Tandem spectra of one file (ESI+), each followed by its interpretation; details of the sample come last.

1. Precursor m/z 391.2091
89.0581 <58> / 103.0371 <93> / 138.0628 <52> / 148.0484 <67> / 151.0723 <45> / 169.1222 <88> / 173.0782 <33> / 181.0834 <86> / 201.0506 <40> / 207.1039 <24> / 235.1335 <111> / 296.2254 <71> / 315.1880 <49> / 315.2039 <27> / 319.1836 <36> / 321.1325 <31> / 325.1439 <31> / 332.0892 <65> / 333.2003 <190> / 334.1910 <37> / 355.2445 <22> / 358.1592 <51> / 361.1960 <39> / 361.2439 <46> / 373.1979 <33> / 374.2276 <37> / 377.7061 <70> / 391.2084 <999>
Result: Tentative composition C20H32NaO6+. Elutes at 17.5 min.

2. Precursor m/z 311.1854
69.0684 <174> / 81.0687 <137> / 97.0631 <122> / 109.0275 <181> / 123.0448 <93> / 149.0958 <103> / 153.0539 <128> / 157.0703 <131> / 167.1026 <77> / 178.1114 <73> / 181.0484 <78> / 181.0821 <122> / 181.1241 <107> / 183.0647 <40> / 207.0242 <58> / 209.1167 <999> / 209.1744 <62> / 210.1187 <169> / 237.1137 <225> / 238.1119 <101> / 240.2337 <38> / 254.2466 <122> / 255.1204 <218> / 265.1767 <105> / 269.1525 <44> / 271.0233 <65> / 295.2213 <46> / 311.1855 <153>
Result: Tentative composition C17H27O5+. Elutes at 17.6 min.

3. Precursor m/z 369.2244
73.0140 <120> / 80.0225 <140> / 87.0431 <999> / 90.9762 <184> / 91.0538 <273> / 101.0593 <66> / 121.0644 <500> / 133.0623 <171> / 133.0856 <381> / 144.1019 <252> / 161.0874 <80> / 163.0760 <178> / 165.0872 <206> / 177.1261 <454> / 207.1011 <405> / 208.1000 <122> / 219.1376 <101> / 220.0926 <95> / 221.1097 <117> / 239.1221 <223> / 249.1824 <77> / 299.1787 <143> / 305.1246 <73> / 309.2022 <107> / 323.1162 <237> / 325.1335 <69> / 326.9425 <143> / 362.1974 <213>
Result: Precursor loses C2H4O2 to 309.2022. By mass alone: 144.1019 C7H14NO2+, 91.0538 C7H7+, 87.0431 C4H7O2+. No confident formula. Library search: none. Elutes at 17.1 min.

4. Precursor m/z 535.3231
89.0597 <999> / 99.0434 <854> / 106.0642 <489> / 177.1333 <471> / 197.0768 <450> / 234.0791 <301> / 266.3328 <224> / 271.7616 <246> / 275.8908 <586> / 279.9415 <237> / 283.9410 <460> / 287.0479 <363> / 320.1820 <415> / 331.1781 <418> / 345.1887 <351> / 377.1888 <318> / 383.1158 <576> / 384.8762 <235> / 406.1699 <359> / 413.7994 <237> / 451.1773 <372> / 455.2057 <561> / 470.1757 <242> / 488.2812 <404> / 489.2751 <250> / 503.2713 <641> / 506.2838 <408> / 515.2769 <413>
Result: By mass alone: 106.0642 C7H8N+, 89.0597 C4H9O2+. No confident formula. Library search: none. Elutes at 16.8 min.

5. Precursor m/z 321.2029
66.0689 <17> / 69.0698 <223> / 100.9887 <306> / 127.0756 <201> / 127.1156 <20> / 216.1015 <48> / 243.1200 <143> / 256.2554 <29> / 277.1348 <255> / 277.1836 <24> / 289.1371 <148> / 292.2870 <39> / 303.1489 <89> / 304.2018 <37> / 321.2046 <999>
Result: By mass alone: 127.0756 C7H11O2+, 69.0698 C5H9+. No confident formula. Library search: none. Elutes at 17.4 min.

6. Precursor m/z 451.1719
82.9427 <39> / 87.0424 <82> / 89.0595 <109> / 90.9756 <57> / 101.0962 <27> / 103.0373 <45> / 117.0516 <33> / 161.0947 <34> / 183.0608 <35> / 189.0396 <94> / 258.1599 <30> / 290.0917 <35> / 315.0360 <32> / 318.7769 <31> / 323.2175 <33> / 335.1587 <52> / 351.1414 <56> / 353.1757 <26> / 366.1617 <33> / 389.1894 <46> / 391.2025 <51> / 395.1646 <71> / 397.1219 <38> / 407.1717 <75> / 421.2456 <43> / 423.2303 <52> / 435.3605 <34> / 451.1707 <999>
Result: By mass alone: 101.0962 C6H13O+, 89.0595 C4H9O2+. No confident formula. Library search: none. Elutes at 17.0 min.

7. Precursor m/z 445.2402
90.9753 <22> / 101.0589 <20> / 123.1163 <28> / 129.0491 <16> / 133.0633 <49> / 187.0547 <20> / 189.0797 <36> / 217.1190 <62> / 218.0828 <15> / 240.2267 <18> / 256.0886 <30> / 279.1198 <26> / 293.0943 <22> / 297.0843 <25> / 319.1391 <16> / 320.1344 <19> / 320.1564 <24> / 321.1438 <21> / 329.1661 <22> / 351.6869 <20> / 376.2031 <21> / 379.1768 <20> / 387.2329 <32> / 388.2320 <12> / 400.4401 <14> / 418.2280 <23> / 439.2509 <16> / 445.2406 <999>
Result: Precursor loses HCN to 418.2280. By mass alone: 123.1163 C9H15+. No confident formula. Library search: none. Elutes at 17.9 min.

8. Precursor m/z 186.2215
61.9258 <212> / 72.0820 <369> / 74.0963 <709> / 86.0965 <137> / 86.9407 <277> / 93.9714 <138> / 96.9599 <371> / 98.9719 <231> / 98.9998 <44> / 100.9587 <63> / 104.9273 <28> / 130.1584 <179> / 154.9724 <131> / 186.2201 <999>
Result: Composition C12H28N+; not identified further. Elutes at 17.5 min.

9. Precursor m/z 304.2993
90.9750 <120> / 91.0545 <999> C7H7+ / 91.0930 <31> / 92.0586 <107> / 95.0845 <61> C7H11+ / 163.1102 <52> / 173.0758 <94> / 212.2368 <448> C14H30N+ loss of C7H8 / 249.1827 <51> / 270.2717 <42> / 304.2983 <556> C21H38N+ precursor
Result: [M]+ of C21H38N: Benzododecinium, CCCCCCCCCCCC[N+](C)(C)Cc1ccccc1, or an isomer much like it. Class: Benzene and substituted derivatives. This scan alone may not settle the call. (p = 0.90). Elutes at 18.0 min.
Structure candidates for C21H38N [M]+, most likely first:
- 0.90 Benzododecinium, CCCCCCCCCCCC[N+](C)(C)Cc1ccccc1
- 0.10 not listed

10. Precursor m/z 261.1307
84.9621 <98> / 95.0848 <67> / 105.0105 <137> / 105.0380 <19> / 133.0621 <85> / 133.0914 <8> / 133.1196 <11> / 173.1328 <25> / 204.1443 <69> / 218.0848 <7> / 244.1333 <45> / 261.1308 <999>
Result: By mass alone: 173.1328 C13H17+, 95.0848 C7H11+. No confident formula. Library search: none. Elutes at 17.5 min.

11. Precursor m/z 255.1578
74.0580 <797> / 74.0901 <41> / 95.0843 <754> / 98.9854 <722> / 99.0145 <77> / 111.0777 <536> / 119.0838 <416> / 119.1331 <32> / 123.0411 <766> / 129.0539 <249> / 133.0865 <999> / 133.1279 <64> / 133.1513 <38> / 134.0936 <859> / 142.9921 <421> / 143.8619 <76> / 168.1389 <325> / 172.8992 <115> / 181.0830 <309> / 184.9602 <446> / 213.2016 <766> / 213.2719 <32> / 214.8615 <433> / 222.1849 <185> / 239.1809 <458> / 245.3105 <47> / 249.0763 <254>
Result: By mass alone: 133.0865 C6H13O3+. No confident formula. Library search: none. Elutes at 17.3 min.

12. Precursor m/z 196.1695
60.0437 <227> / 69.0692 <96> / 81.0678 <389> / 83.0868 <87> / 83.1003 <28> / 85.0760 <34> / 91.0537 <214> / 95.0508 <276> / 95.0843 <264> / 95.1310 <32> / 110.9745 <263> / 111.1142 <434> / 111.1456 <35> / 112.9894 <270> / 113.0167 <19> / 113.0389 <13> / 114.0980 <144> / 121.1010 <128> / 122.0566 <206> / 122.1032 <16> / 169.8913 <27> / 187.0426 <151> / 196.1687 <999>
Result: Composition C12H22NO+; not identified further. Much of the strong signal is not assigned to this ion. Elutes at 17.6 min.

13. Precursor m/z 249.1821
62.8848 <87> / 67.0543 <999> C5H7+ / 67.0879 <61> / 70.1004 <176> / 115.8539 <52> / 119.0832 <428> / 147.1157 <346> C11H15+ / 207.1150 <381> / 247.0949 <513> / 249.1825 <613> C14H26NaO2+ precursor
Result: Tentative composition C14H26NaO2+. (p = 0.66). Elutes at 17.8 min.
Structure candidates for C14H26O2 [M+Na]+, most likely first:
- 0.49 1,1-Diethoxy-3,7-dimethyl-2,6-octadiene, CCOC(C=C(C)CCC=C(C)C)OCC
- 0.51 not listed

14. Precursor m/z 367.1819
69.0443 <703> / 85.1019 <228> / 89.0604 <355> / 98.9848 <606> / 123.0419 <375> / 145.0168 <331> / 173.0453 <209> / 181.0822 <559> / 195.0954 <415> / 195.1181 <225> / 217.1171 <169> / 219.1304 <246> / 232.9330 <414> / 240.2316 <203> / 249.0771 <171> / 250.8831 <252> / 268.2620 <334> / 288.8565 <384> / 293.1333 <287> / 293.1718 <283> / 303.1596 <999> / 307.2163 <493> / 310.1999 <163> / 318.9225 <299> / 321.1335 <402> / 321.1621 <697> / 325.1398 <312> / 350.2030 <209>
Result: By mass alone: 89.0604 C4H9O2+, 85.1019 C6H13+, 69.0443 C3H5N2+. No confident formula. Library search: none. Elutes at 17.3 min.

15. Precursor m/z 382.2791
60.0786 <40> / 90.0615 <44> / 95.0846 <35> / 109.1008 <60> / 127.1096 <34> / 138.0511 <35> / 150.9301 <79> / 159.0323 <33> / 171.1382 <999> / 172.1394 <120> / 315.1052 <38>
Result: By mass alone: 171.1382 C10H19O2+, 109.1008 C8H13+. Tentative formulas, best first: C18H40NO7+ 0.19. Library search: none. Elutes at 17.9 min.

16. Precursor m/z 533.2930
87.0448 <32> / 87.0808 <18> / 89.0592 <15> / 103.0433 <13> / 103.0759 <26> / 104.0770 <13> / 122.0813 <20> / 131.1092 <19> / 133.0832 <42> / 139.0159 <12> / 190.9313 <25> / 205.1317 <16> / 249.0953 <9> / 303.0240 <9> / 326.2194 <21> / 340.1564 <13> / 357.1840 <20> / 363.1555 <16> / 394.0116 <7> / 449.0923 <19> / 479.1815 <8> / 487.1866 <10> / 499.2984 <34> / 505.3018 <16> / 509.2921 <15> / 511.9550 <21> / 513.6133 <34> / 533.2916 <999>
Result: Tentative composition C24H46NaO11+. This spectrum alone may not be enough to confirm it. Elutes at 18.0 min.

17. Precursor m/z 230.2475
62.0609 <999> C2H8NO+ / 64.0625 <80> / 71.0837 <176> / 109.0304 <103> / 110.0671 <170> / 110.0845 <51> / 117.9973 <50> / 172.1094 <231> / 213.2393 <187> / 214.1026 <129> / 230.2459 <480> C14H32NO+ precursor
Result: Tentative composition C14H32NO+. (p = 0.68). Elutes at 17.4 min.

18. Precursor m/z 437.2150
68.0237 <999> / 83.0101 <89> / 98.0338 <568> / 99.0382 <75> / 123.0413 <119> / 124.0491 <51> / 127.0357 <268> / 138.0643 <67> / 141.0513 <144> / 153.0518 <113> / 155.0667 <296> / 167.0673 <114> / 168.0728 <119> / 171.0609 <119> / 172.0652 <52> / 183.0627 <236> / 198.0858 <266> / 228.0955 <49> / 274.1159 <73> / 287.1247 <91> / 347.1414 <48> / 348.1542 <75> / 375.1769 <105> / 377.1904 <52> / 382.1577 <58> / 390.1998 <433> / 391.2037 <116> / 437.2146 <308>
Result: By mass alone: 98.0338 C3H4N3O+, 68.0237 C2H2N3+. Tentative formulas, best first: C21H34NaO8+ 0.09. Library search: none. Elutes at 17.3 min.

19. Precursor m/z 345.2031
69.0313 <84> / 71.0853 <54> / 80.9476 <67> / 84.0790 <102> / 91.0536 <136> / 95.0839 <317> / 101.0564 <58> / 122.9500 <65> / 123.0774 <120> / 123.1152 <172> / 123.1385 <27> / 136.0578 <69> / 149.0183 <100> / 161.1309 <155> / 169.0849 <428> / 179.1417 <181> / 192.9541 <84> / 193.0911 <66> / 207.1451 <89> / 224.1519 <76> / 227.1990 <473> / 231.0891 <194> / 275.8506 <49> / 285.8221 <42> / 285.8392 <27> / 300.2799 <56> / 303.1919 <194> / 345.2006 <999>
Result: Precursor loses C2H2O to 303.1919. By mass alone: 91.0536 C7H7+, 71.0853 C5H11+. No confident formula. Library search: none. Elutes at 17.4 min.

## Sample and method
Species: Homo sapiens
Acquired on: 6540 Q-TOF LC/MS
Material: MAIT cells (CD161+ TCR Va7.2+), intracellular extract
Time: 16 h
Treatment: unstimulated control
Title: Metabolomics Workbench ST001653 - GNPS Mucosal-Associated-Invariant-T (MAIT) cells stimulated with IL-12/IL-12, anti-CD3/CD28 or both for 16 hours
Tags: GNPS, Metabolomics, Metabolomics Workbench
